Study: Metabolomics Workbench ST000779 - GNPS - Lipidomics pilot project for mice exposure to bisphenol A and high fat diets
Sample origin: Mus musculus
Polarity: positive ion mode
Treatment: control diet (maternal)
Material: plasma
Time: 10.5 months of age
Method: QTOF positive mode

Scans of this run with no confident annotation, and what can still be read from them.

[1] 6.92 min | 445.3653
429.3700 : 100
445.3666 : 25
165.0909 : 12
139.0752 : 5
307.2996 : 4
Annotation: Tentative composition C29H49O3+. This scan alone may not settle the call.

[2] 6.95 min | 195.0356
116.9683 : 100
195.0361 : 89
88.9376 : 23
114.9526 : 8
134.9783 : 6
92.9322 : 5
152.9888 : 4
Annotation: Reads as inorganic or metal-containing ion.

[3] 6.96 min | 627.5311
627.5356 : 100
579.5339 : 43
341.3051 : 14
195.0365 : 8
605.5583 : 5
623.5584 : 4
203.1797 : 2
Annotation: Tentative composition C39H72NaO4+.

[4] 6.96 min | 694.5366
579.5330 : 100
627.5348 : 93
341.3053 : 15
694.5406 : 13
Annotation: Tentative composition C37H77NO8P+.

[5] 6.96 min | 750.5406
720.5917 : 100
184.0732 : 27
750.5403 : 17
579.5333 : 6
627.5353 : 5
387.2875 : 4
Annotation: The ion is C43H77NO7P+. Some main peaks are unassigned, so the spectrum may be mixed.

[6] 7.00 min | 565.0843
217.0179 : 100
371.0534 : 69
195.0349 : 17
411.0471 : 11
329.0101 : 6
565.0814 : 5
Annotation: Candidate ion formulas, none certain: C16H27N2O16P2+ (score 0.46, explains 97%).

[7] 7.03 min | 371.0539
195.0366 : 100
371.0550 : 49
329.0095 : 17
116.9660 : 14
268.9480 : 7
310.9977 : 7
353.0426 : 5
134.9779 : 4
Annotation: Reads as metal adduct ion.

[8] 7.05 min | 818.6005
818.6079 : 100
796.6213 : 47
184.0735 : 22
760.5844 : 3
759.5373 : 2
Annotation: Tentative composition C48H85NO7P+. This scan alone may not settle the call.

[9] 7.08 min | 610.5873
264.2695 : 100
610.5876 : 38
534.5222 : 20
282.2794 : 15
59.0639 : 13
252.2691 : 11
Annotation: Reads as inorganic or metal-containing ion. This scan alone may not settle the call.

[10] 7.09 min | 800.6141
800.6172 : 100 = C45H87NO8P+ precursor
746.6067 : 28 = C42H85NO7P+ (C3H2O lost)
184.0741 : 22 = C5H15NO4P+
Annotation: C45H87NO8P+; most likely C45H86NO8P as [M+H]+. No structure assigned. Class: Glycerophospholipids.

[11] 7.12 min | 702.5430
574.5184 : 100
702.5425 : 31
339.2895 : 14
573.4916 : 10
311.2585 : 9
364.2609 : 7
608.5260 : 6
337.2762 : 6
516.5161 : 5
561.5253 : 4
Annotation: The ion is C39H77NO7P+. This scan alone may not settle the call.

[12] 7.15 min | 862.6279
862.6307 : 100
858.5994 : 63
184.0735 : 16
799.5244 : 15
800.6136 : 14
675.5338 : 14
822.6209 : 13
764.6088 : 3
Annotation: Tentative composition C50H89NO8P+.

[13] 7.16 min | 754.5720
195.0367 : 100
754.5749 : 57 = C43H81NO7P+ precursor
613.5569 : 34 = C41H73O3+
Annotation: Tentative composition C43H81NO7P+. This scan alone may not settle the call.

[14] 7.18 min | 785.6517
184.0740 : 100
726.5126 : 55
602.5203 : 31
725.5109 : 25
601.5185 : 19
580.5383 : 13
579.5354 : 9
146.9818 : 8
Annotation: Tentative composition C45H90N2O6P+. This scan alone may not settle the call.

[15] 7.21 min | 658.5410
337.2742 : 100 = C21H37O3+
658.5394 : 96 = C41H72NO5+ precursor
641.5145 : 39 = C41H69O5+ (NH3 lost)
623.5505 : 24
361.2735 : 16 = C23H37O3+
623.5046 : 12 = C41H67O4+ (H2O + NH3 lost)
287.2374 : 10 = C20H31O+
269.2268 : 7 = C20H29+
203.1795 : 4 = C15H23+
339.2911 : 4 = C21H39O3+
Annotation: The ion is C41H72NO5+. Class: Glycerolipids.

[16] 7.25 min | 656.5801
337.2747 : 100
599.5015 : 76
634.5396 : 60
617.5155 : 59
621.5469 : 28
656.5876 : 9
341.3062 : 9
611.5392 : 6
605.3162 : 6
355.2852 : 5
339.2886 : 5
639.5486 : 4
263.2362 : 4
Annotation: Tentative composition C39H78NO6+.

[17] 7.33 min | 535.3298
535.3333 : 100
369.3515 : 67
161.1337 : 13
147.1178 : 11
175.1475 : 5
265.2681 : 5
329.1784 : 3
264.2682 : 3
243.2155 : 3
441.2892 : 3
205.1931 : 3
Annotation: Low-mass fragments fit 161.1337 C12H17+, 147.1178 C11H15+.

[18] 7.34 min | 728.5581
728.5590 : 100 = C41H79NO7P+ precursor
608.3247 : 55
337.2740 : 52 = C21H37O3+
535.3339 : 24
392.2915 : 22 = C20H43NO4P+
587.5432 : 12 = C39H71O3+
369.3547 : 5 = C27H45+
603.5878 : 4
337.1870 : 4
280.1183 : 3
460.2840 : 3 = C23H43NO6P+
281.1251 : 3
294.3182 : 3
339.2923 : 2
535.5266 : 2 = C39H67+
Annotation: The ion is C41H79NO7P+. Class: Glycerophospholipids.

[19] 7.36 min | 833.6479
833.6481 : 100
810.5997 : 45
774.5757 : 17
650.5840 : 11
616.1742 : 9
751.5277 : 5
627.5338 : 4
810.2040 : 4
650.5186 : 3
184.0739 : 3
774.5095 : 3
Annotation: Tentative composition C47H91N2NaO6P+. This scan alone may not settle the call.

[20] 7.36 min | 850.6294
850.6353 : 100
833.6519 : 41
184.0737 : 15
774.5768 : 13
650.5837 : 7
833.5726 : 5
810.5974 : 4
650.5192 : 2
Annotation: Tentative composition C49H89NO8P+. This scan alone may not settle the call.

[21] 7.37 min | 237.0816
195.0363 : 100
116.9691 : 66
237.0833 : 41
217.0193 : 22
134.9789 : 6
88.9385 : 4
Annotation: Likely calcium adduct ion: CaC8H21O3S+.

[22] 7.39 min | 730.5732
589.5540 : 100 = C39H73O3+
730.5735 : 95 = C41H81NO7P+ precursor
638.6078 : 15 = C40H80NO4+ (CHO3P lost)
371.0540 : 5
Annotation: Tentative composition C41H81NO7P+.
